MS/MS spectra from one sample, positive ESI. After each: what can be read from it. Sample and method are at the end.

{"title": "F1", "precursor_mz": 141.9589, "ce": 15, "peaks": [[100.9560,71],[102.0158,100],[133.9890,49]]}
Reads as inorganic or metal-containing ion. This scan alone may not settle the call. tR 13.9 min.

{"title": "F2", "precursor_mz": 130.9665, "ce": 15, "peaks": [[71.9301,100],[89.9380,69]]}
Reads as inorganic or metal-containing ion. This scan alone may not settle the call. tR 14.0 min.

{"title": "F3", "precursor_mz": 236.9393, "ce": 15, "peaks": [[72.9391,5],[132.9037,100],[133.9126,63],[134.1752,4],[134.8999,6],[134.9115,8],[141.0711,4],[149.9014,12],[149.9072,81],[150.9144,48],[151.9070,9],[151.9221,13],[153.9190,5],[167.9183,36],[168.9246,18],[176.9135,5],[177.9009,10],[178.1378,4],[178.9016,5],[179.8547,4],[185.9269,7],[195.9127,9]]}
Reads as inorganic or metal-containing ion. tR 14.0 min.

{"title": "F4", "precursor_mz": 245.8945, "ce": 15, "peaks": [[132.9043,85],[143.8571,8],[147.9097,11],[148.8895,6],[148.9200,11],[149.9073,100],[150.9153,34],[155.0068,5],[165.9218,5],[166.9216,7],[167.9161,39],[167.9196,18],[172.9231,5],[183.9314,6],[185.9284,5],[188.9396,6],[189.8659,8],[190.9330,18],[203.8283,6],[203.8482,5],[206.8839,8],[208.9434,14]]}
Reads as inorganic or metal-containing ion. tR 14.2 min.

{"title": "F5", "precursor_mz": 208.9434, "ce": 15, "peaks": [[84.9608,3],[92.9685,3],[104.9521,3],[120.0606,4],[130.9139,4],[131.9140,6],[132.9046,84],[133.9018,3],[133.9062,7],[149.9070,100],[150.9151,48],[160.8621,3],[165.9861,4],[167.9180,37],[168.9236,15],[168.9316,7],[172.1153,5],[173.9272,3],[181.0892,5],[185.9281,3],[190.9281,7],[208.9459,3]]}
Reads as inorganic or metal-containing ion. tR 14.3 min.

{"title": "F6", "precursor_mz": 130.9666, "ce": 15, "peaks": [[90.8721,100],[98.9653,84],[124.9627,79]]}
Reads as inorganic or metal-containing ion. This scan alone may not settle the call. tR 14.3 min.

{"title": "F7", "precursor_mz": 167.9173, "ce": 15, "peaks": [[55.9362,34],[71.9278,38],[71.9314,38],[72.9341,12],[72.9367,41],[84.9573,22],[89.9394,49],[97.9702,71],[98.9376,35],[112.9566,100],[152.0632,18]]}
Reads as inorganic or metal-containing ion. This scan alone may not settle the call. tR 14.3 min.

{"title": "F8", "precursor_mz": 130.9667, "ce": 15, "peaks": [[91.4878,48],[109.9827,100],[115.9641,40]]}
Reads as inorganic or metal-containing ion. This scan alone may not settle the call. tR 14.4 min.

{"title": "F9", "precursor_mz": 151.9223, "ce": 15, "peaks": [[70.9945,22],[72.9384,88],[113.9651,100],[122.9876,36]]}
Reads as inorganic or metal-containing ion. This scan alone may not settle the call. tR 14.4 min.

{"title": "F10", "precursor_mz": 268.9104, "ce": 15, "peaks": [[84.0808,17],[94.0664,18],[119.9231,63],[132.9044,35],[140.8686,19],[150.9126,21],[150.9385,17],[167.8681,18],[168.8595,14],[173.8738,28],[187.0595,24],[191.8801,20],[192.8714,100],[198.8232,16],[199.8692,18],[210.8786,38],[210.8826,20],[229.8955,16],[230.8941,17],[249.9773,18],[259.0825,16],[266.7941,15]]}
Formula: undetermined. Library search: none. tR 14.6 min.

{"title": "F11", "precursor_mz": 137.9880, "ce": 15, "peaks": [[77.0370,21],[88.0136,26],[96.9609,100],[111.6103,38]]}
Reads as inorganic or metal-containing ion. This scan alone may not settle the call. tR 14.6 min.

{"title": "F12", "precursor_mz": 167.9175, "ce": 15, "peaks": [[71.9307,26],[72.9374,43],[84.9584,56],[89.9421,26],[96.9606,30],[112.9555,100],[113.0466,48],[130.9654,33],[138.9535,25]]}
Reads as inorganic or metal-containing ion. This scan alone may not settle the call. tR 14.7 min.

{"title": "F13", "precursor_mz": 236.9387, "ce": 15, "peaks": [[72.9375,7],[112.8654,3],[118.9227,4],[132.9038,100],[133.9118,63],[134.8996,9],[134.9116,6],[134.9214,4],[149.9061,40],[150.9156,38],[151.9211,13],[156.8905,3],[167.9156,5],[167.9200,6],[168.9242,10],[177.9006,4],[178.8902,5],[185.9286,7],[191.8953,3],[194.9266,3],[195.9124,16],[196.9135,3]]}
Reads as inorganic or metal-containing ion. tR 14.8 min.

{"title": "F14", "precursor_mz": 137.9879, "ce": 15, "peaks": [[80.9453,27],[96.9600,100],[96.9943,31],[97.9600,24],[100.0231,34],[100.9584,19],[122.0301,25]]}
Reads as inorganic or metal-containing ion. This scan alone may not settle the call. tR 14.9 min.

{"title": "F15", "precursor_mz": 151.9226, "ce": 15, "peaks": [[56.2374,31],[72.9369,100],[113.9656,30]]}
Reads as inorganic or metal-containing ion. This scan alone may not settle the call. tR 14.9 min.

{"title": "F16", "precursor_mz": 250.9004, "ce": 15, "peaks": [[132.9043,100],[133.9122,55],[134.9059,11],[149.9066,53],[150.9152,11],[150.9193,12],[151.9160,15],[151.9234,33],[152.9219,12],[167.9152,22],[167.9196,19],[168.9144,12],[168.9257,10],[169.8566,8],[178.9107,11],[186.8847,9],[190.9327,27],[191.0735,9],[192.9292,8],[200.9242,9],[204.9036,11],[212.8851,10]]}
Reads as inorganic or metal-containing ion. This scan alone may not settle the call. tR 14.9 min.

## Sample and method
Mass spectrometer: Waters SYNAPT G2-S
